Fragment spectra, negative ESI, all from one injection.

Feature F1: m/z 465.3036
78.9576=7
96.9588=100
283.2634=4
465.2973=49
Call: Tentatively cholesterol sulfate, CC(C)CCCC(C)C1CCC2C3CC=C4CC(OS(=O)(=O)O)CCC4(C)C3CCC12C (C27H46O4S, [M-H]-). Class: Steroids and steroid derivatives. (p = 0.51).
Structure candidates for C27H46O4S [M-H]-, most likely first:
cholesterol sulfate, CC(C)CCCC(C)C1CCC2C3CC=C4CC(OS(=O)(=O)O)CCC4(C)C3CCC12C (0.51)
none of these (0.49)
Fragment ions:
465.2973 = precursor
96.9588 = HO4S-

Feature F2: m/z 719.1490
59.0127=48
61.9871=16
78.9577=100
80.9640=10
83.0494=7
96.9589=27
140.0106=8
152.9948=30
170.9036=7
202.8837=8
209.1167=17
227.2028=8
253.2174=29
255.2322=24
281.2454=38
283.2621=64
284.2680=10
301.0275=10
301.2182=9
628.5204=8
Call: Small ions: 83.0494 C5H7O-, 59.0127 C2H3O2-. No formula scored well. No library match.

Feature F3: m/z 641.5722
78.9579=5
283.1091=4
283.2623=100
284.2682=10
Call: Tentative composition C39H77O6-. (p = 0.89).
Fragment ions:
283.2623 = C18H35O2-

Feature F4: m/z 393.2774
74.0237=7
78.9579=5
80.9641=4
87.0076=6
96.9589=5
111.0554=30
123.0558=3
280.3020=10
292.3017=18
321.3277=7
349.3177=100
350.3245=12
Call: Small ions: 111.0554 C5H7N2O-, 87.0076 C3H3O3-, 74.0237 C2H4NO2-. No formula scored well. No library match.

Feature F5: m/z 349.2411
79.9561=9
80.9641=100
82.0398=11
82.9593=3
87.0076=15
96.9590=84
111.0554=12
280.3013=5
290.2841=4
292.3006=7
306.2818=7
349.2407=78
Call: Tentative formulas, best first: C18H37O4S- (48% of fragment height). If right, neutral C18H38O4S, [M-H]-. If C18H37O4S-: peaks explained: 96.9590 HO4S-, 87.0076 C3H3O3-, 80.9641 HO3S-. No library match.

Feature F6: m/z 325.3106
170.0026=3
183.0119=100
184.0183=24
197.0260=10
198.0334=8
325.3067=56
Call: Tentative composition C21H41O2-.

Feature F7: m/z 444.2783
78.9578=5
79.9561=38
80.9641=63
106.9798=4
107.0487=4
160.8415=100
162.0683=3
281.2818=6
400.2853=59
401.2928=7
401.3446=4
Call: Tentative composition C23H42NO5S-. (p = 0.51).
Fragment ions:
400.2853 = C22H42NO3S- (loss of CO2)
281.2818 = C19H37O- (loss of C4H5NO4S)
107.0487 = C7H7O-
80.9641 = HO3S-

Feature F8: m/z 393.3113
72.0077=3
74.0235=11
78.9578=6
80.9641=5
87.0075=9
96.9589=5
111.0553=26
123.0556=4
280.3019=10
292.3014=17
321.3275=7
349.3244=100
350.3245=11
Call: Small ions: 111.0553 C5H7N2O-, 87.0075 C3H3O3-, 74.0235 C2H4NO2-. No formula scored well. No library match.

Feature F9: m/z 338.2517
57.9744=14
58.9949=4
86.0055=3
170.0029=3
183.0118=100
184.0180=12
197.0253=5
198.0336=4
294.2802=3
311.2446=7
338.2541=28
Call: Tentative composition C20H36NOS-. This ion alone may not settle the call. Some main peaks are unassigned, so the spectrum may be mixed.

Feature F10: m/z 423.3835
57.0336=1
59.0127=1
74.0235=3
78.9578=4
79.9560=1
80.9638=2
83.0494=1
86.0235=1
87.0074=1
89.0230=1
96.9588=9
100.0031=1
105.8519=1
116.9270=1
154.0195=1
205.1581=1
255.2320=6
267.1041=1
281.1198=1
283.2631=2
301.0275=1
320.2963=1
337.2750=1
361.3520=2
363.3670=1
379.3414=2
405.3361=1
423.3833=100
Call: Tentative composition C27H51O3-.

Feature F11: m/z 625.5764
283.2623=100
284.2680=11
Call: Tentative composition C39H77O5-. (p = 0.73).
Structure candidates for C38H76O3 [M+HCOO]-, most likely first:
2-hydroxyicosyl 16-methylheptadecanoate, CCCCCCCCCCCCCCCCCCC(O)COC(=O)CCCCCCCCCCCCCCC(C)C (0.12)
none of these (0.88)
Fragment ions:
283.2623 = C18H35O2-

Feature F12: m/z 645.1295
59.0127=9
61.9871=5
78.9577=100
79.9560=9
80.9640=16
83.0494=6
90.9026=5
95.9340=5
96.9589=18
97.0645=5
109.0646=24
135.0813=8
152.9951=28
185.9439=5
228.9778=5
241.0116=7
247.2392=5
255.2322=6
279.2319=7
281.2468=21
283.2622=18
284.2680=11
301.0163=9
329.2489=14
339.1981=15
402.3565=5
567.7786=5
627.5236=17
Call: Small ions: 83.0494 C5H7O-, 59.0127 C2H3O2-. No formula scored well. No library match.

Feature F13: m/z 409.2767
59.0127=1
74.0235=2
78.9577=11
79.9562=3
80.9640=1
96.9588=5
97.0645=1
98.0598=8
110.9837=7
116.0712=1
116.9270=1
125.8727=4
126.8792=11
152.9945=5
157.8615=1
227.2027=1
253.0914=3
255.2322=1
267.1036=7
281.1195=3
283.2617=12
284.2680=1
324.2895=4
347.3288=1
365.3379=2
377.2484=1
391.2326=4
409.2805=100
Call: Small ions: 116.0712 C5H10NO2-, 74.0235 C2H4NO2-, 59.0127 C2H3O2-. Often a marker: 74.0235 (glycinate); isomers are possible. No formula scored well. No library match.

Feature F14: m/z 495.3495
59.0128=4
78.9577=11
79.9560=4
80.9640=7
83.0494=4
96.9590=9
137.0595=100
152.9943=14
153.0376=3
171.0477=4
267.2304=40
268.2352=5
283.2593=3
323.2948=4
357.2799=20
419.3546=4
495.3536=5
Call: Tentative formulas, best first: C29H51O4S- (68% of fragment height). If right, neutral C29H52O4S, [M-H]-. If C29H51O4S-: fragments: 357.2799 C21H41O2S-, 267.2304 C17H31O2-, 171.0477 C8H11O2S-, 137.0595 C8H9O2-, 96.9590 HO4S-, 80.9640 HO3S-, 59.0128 C2H3O2-. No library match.

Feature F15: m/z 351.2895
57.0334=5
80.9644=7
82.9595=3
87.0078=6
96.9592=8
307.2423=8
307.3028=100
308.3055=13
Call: C22H39O3-; most likely C22H40O3 as [M-H]-. No structure assigned.

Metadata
Organism listed for the study: Rattus norvegicus
Instrument: Thermo Q Exactive HF-X Orbitrap
Method: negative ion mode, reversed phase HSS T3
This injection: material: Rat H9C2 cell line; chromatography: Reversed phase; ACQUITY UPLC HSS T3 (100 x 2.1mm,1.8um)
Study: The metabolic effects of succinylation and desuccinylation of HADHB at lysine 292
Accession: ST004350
